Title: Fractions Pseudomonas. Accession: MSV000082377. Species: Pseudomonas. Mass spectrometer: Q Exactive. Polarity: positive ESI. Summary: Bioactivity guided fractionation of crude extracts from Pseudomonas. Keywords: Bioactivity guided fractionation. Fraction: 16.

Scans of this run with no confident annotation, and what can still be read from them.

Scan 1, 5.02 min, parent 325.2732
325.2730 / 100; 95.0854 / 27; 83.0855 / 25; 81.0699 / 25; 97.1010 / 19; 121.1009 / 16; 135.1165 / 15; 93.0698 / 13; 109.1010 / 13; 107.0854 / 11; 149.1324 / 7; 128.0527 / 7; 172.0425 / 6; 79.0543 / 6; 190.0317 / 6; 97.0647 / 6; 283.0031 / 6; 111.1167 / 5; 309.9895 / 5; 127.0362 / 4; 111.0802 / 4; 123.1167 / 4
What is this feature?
C20H37O3+; most likely C20H38O4 as [M+H-H2O]+. No structure assigned. Estimated probability 0.87.
Fragment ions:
- 325.2730 precursor
- 149.1324 C11H17+ (C9H20O3 lost)
- 135.1165 C10H15+ (C10H22O3 lost)
- 123.1167 C9H15+
- 121.1009 C9H13+
- 111.1167 C8H15+
- 111.0802 C7H11O+
- 109.1010 C8H13+
- 107.0854 C8H11+
- 97.1010 C7H13+
- 97.0647 C6H9O+
- 95.0854 C7H11+
- 93.0698 C7H9+
- 83.0855 C6H11+
- 81.0699 C6H9+
- 79.0543 C6H7+

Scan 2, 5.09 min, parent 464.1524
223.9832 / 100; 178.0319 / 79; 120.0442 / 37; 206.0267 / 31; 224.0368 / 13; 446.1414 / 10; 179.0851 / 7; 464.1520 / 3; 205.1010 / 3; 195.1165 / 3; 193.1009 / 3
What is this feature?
Mass differences fit H2O to 446.1414. Ranked ion formulas (unconfirmed): C18H30N3O7S2+ 0.38. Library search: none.

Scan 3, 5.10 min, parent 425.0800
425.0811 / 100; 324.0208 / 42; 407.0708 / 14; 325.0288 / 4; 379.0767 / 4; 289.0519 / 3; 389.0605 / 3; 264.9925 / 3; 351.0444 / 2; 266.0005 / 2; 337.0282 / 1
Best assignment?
Ranked ion formulas (unconfirmed): C18H18FN2O7S+ 0.14. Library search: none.

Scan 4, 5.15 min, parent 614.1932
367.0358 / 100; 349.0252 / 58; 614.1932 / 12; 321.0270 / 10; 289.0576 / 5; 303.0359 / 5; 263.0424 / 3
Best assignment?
Formula: undetermined. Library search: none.

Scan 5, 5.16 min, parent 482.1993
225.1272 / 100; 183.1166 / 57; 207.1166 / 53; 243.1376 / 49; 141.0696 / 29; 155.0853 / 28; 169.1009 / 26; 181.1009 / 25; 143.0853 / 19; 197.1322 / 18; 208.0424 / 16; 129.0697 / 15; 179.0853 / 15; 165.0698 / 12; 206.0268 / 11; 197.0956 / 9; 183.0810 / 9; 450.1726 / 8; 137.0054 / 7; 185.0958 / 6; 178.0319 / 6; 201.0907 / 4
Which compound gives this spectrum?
C27H32NO5S+; most likely C27H31NO5S as [M+H]+. No structure assigned. Estimated probability 0.85.
Fragment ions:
- 450.1726 C26H28NO4S+ (CH4O lost)
- 243.1376 C16H19O2+
- 225.1272 C16H17O+
- 208.0424 C10H10NO2S+
- 207.1166 C16H15+
- 206.0268 C10H8NO2S+
- 201.0907 C13H13O2+
- 197.1322 C15H17+
- 197.0956 C14H13O+
- 185.0958 C13H13O+
- 183.1166 C14H15+
- 183.0810 C13H11O+
- 181.1009 C14H13+
- 179.0853 C14H11+
- 178.0319 C9H8NOS+
- 169.1009 C13H13+
- 165.0698 C13H9+
- 155.0853 C12H11+
- 143.0853 C11H11+
- 141.0696 C11H9+
- 137.0054 C7H5OS+
- 129.0697 C10H9+

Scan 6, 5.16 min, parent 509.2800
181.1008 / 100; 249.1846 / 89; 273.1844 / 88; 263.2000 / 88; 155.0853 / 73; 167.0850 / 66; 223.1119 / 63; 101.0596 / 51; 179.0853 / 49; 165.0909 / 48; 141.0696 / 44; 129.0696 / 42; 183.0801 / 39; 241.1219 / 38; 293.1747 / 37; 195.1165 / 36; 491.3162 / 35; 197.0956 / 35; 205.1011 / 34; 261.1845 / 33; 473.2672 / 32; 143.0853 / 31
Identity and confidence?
Ranked ion formulas (unconfirmed): C33H37N2O3+ 0.77. If right, neutral C33H36N2O3, [M+H]+. If C33H37N2O3+: assigned ions: 273.1844 C18H25O2+, 263.2000 C17H27O2+, 261.1845 C17H25O2+, 249.1846 C16H25O2+, 241.1219 C16H17O2+, 223.1119 C16H15O+, 205.1011 C16H13+, 197.0956 C14H13O+, 195.1165 C15H15+, 183.0801 C13H11O+, 181.1008 C14H13+, 179.0853 C14H11+, 167.0850 C13H11+, 165.0909 C10H13O2+, 155.0853 C12H11+, 143.0853 C11H11+, 141.0696 C11H9+, 129.0696 C10H9+, 101.0596 C5H9O2+. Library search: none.

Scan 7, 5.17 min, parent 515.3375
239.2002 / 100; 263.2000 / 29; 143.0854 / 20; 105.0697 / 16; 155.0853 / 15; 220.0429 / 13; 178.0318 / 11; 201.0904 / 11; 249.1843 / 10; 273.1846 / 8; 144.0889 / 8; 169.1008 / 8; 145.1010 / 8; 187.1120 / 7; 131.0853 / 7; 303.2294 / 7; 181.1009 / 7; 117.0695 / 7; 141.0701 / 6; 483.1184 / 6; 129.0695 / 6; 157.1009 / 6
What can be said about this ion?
Best ion formula, uncertain: C31H47O6+. Estimated probability 0.58.
Fragment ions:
- 273.1846 C18H25O2+
- 263.2000 C17H27O2+
- 249.1843 C16H25O2+
- 239.2002 C15H27O2+
- 201.0904 C13H13O2+
- 187.1120 C13H15O+
- 181.1009 C14H13+
- 169.1008 C13H13+
- 157.1009 C12H13+
- 155.0853 C12H11+
- 145.1010 C11H13+
- 143.0854 C11H11+
- 141.0701 C11H9+
- 131.0853 C10H11+
- 129.0695 C10H9+
- 117.0695 C9H9+
- 105.0697 C8H9+

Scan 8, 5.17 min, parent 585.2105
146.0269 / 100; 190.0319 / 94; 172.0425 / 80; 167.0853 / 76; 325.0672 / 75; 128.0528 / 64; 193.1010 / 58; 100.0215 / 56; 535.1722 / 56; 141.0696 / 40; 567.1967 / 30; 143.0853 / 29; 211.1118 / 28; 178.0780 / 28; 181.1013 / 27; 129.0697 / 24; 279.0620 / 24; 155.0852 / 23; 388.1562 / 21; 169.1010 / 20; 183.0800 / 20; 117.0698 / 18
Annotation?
Small ions: 169.1010 C13H13+, 155.0852 C12H11+, 143.0853 C11H11+, 141.0696 C11H9+, 129.0697 C10H9+, 117.0698 C9H9+. Formula: undetermined. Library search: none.

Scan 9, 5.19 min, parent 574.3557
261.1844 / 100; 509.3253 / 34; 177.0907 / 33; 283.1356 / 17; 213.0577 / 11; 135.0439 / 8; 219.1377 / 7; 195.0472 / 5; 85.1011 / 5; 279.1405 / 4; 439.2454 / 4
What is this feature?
Ranked ion formulas (unconfirmed): C33H52NO5S+ 0.24. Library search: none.

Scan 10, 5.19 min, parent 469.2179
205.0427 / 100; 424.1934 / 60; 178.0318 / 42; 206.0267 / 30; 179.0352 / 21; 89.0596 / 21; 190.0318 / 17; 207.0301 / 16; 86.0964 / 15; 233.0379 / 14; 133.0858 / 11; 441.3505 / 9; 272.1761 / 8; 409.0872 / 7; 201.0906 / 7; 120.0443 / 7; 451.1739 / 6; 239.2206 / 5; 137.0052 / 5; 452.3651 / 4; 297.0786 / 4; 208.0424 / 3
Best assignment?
Small ions: 133.0858 C6H13O3+, 89.0596 C4H9O2+, 86.0964 C5H12N+. Formula: undetermined. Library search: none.

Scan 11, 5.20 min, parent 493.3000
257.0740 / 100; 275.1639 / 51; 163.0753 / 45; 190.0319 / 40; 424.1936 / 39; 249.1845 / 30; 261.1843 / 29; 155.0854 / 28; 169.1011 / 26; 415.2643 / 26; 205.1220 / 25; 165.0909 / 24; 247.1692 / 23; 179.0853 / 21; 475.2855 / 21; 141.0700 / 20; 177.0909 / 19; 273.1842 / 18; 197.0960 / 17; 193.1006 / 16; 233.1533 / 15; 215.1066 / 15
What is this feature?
Small ions: 169.1011 C13H13+, 165.0909 C10H13O2+, 155.0854 C12H11+, 141.0700 C11H9+. Formula: undetermined. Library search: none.

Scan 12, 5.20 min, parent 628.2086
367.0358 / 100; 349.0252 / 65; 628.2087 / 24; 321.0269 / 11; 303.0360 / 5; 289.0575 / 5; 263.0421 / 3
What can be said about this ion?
Ranked ion formulas (unconfirmed): C25H42NO13S2+ 0.88. If C25H42NO13S2+: peaks explained: 367.0358 C9H19O11S2+, 349.0252 C9H17O10S2+, 321.0269 C11H13O9S+, 303.0360 C12H15O5S2+. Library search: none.

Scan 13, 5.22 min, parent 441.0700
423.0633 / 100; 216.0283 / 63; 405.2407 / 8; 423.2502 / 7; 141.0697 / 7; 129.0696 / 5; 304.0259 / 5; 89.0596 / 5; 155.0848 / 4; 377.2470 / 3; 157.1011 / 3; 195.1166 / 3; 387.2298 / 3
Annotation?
Small ions: 141.0697 C11H9+, 129.0696 C10H9+. Formula: undetermined. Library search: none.

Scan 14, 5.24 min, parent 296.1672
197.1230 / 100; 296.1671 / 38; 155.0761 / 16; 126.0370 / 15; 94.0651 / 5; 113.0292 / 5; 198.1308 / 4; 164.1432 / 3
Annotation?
Ranked ion formulas (unconfirmed): C16H26NO2S+ 0.57. If right, neutral C16H25NO2S, [M+H]+. If C16H26NO2S+: peaks explained: 198.1308 C11H20NS+, 126.0370 C6H8NS+, 94.0651 C6H8N+. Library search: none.

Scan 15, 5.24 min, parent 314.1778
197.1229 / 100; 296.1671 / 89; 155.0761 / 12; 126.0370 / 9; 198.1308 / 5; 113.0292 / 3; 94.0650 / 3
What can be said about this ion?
Mass differences fit H2O to 296.1671. Ranked ion formulas (unconfirmed): C16H28NO3S+ 0.89. If right, neutral C16H27NO3S, [M+H]+. If C16H28NO3S+: fragment formulas: 296.1671 C16H26NO2S+, 198.1308 C11H20NS+, 126.0370 C6H8NS+. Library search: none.
